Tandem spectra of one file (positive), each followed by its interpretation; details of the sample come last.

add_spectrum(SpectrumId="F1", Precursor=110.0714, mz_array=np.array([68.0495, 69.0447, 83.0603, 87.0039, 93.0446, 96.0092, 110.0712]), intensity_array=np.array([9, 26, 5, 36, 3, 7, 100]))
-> Ion formula C5H8N3+; adduct and structure open. It comes off at 543 s.

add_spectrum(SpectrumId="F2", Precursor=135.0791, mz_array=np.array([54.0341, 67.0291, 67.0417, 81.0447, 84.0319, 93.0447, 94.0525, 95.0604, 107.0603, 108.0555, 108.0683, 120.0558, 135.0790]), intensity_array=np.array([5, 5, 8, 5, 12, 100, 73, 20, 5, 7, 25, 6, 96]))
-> Losses from the precursor: HCN to 108.0683. By mass alone: 120.0558 C6H6N3+, 108.0555 C5H6N3+, 95.0604 C5H7N2+, 93.0447 C5H5N2+, 67.0291 C3H3N2+. Formula: undetermined. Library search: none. It comes off at 553 s.

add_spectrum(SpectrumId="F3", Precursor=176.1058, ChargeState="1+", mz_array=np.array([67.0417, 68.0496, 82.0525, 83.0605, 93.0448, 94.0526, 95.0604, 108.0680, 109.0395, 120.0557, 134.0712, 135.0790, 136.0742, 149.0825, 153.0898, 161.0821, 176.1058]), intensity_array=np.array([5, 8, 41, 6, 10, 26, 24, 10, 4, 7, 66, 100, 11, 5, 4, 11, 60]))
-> By mass alone: 161.0821 C8H9N4+, 134.0712 C7H8N3+, 120.0557 C6H6N3+, 68.0496 C4H6N+. Formula: undetermined. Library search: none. It comes off at 549 s.

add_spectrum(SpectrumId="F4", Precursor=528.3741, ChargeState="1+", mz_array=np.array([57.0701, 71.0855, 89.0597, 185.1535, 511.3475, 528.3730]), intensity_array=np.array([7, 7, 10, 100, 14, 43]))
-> [M+NH4]+ of C25H50O10; best candidate, uncertain: CCCCCCCCC(=O)OCCOCCOCCOCCOCCOCCOCCOCCO. Class: Fatty Acyls. (p = 0.66). It comes off at 553 s.
Annotated peaks: m/z 57.0701 C4H9+ | m/z 71.0855 C5H11+ | m/z 89.0597 C4H9O2+ | m/z 185.1535 C11H21O2+ | m/z 511.3475 C25H51O10+ (NH3 lost) | m/z 528.3730 C25H54NO10+ precursor
Chance of each structure for C25H50O10 [M+NH4]+: CCCCCCCCC(=O)OCCOCCOCCOCCOCCOCCOCCOCCO: 66% | something else: 34%

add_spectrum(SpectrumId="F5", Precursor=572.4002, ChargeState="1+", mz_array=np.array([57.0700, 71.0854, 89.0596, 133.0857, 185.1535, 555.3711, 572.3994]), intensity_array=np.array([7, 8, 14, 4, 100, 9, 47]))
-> Likely CCCCCCCCC(=O)OCCOCCOCCOCCOCCOCCOCCOCCOCCO (C27H54O11, [M+NH4]+). Class: Fatty Acyls. (p = 0.71). It comes off at 553 s.
Annotated peaks: m/z 57.0700 C4H9+ from *CCCC | m/z 71.0854 C5H11+ from *CCCCC | m/z 89.0596 C4H9O2+ from *CCOCCO | m/z 133.0857 C6H13O3+ from *CCOCCOCCO | m/z 185.1535 C11H21O2+ from *CCOC(=O)CCCCCCCC | m/z 572.3994 C27H58NO11+ precursor
Chance of each structure for C27H54O11 [M+NH4]+: CCCCCCCCC(=O)OCCOCCOCCOCCOCCOCCOCCOCCOCCO: 71% | something else: 29%

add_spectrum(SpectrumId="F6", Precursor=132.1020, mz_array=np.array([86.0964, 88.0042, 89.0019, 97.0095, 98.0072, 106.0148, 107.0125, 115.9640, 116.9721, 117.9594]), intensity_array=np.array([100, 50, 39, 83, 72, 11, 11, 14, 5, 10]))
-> [M+H]+ of C6H13NO2; a weak lead is Leucine, CC(C)CC(N)C(=O)O or something close to it. Much of the strong signal is not assigned to this ion. It comes off at 551 s.

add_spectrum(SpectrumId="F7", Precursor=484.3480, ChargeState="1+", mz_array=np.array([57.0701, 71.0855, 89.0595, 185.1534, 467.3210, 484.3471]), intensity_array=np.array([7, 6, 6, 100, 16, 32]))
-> Likely CCCCCCCCC(=O)OCCOCCOCCOCCOCCOCCOCCO (C23H46O9, [M+NH4]+). Class: Fatty Acyls. (p = 0.72). It comes off at 544 s.
Annotated peaks: m/z 57.0701 C4H9+ from *CCCC | m/z 71.0855 C5H11+ from *CCCCC | m/z 89.0595 C4H9O2+ from *CCOCCO | m/z 185.1534 C11H21O2+ from *CCOC(=O)CCCCCCCC | m/z 467.3210 C23H47O9+ (NH3 lost) | m/z 484.3471 C23H50NO9+ precursor
Chance of each structure for C23H46O9 [M+NH4]+: CCCCCCCCC(=O)OCCOCCOCCOCCOCCOCCOCCO: 72% | something else: 28%

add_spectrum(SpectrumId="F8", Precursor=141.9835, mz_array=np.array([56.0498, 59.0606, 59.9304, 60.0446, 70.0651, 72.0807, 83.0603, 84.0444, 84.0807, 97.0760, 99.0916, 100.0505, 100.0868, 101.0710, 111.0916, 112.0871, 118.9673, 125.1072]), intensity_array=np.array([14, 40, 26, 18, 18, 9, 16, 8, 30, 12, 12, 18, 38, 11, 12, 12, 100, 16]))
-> Probably not a sample metabolite as such: chromium adduct ion, CrC2H6N2O2+. This scan alone may not settle the call. (p = 0.69). It comes off at 547 s.

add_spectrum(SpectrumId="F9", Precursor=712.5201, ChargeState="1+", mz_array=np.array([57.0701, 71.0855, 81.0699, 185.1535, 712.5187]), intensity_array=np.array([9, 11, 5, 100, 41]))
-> [M+NH4]+ of C36H70O12; best candidate, uncertain: CCCCCCCCC(=O)OCCOCCOCCOCCOCCOCCOCCOCCOCCOC(=O)CCCCCCCC. Class: Glycerolipids. (p = 0.67). It comes off at 552 s.
Annotated peaks: m/z 57.0701 C4H9+ | m/z 71.0855 C5H11+ | m/z 81.0699 C6H9+ | m/z 185.1535 C11H21O2+ | m/z 712.5187 C36H74NO12+ precursor
Chance of each structure for C36H70O12 [M+NH4]+: CCCCCCCCC(=O)OCCOCCOCCOCCOCCOCCOCCOCCOCCOC(=O)CCCCCCCC: 67% | something else: 33%

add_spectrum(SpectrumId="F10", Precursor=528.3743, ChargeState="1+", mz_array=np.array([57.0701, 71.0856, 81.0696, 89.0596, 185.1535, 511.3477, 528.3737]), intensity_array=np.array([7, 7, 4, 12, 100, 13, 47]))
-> [M+NH4]+ of C25H50O10; best candidate, uncertain: CCCCCCCCC(=O)OCCOCCOCCOCCOCCOCCOCCOCCO. Class: Fatty Acyls. (p = 0.66). It comes off at 546 s.
Annotated peaks: m/z 57.0701 C4H9+ | m/z 71.0856 C5H11+ | m/z 81.0696 C6H9+ | m/z 89.0596 C4H9O2+ | m/z 185.1535 C11H21O2+ | m/z 511.3477 C25H51O10+ (NH3 lost) | m/z 528.3737 C25H54NO10+ precursor
Chance of each structure for C25H50O10 [M+NH4]+: CCCCCCCCC(=O)OCCOCCOCCOCCOCCOCCOCCOCCO: 66% | something else: 34%

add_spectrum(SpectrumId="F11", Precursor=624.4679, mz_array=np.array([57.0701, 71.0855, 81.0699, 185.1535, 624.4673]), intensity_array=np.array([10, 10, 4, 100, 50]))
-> [M+NH4]+ of C32H62O10; best candidate, uncertain: CCCCCCCCC(=O)OCCOCCOCCOCCOCCOCCOCCOC(=O)CCCCCCCC. Class: Fatty Acyls. (p = 0.51). It comes off at 549 s.
Annotated peaks: m/z 57.0701 C4H9+ | m/z 71.0855 C5H11+ | m/z 81.0699 C6H9+ | m/z 185.1535 C11H21O2+ | m/z 624.4673 C32H66NO10+ precursor
Chance of each structure for C32H62O10 [M+NH4]+: CCCCCCCCC(=O)OCCOCCOCCOCCOCCOCCOCCOC(=O)CCCCCCCC: 51% | something else: 49%

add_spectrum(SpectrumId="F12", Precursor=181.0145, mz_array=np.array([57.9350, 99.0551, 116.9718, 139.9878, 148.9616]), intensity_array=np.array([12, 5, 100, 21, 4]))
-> Reads as inorganic or metal-containing ion. (p = 0.80). It comes off at 550 s.

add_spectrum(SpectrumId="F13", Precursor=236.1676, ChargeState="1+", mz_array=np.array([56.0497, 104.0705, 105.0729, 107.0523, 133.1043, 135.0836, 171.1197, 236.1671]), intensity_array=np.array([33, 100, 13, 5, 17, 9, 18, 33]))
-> Formula candidates: C11H26NO2S+ 0.59. The first would be C11H25NO2S as [M+H]+. Assuming C11H26NO2S+: main product ions: 171.1197 C10H19S+, 135.0836 C6H15OS+, 133.1043 C7H17S+, 107.0523 C4H11OS+, 104.0705 C4H10NO2+, 56.0497 C3H6N+. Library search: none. It comes off at 543 s.

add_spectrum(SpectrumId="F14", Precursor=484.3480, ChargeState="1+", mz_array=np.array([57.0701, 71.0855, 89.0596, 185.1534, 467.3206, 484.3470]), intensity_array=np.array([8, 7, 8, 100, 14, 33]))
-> Likely CCCCCCCCC(=O)OCCOCCOCCOCCOCCOCCOCCO (C23H46O9, [M+NH4]+). (p = 0.72). It comes off at 551 s.
Annotated peaks: m/z 57.0701 C4H9+ from *CCCC | m/z 71.0855 C5H11+ from *CCCCC | m/z 89.0596 C4H9O2+ from *CCOCCO | m/z 185.1534 C11H21O2+ from *CCOC(=O)CCCCCCCC | m/z 467.3206 C23H47O9+ (NH3 lost) | m/z 484.3470 C23H50NO9+ precursor
Chance of each structure for C23H46O9 [M+NH4]+: CCCCCCCCC(=O)OCCOCCOCCOCCOCCOCCOCCO: 72% | something else: 28%

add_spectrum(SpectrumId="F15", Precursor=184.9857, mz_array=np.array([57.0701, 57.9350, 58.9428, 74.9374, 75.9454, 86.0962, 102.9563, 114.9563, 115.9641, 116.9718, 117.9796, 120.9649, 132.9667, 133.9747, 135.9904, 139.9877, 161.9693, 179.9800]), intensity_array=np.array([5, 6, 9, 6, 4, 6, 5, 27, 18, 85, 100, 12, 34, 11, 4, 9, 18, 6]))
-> Reads as inorganic or metal-containing ion. (p = 0.80). It comes off at 550 s.

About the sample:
Source: Pseudomonas aeruginosa
MS platform: Q Exactive
Medium: Lysogeny Broth (LB)
Material: culture
Health: cystic fibrosis clinical isolate
Extract: methanol
Strain: isolate VVP10
Study: P aeruginosa specialized metabolome
MassIVE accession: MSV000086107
